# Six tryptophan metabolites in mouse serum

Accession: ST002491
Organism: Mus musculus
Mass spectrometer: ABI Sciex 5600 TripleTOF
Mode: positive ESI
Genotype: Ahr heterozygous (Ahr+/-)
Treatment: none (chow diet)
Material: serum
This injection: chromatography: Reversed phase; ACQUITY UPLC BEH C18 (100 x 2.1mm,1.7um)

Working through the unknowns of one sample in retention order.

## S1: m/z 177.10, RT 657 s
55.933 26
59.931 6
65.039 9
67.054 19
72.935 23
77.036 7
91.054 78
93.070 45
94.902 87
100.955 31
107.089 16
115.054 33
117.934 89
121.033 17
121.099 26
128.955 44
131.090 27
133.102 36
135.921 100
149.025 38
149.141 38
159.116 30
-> Likely inorganic or metal-containing ion. This scan alone may not settle the call.

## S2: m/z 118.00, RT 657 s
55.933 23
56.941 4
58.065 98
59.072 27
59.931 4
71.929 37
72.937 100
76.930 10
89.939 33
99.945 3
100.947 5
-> Likely inorganic or metal-containing ion.

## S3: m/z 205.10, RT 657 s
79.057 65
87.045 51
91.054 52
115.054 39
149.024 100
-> Likely inorganic or metal-containing ion. This scan alone may not settle the call.
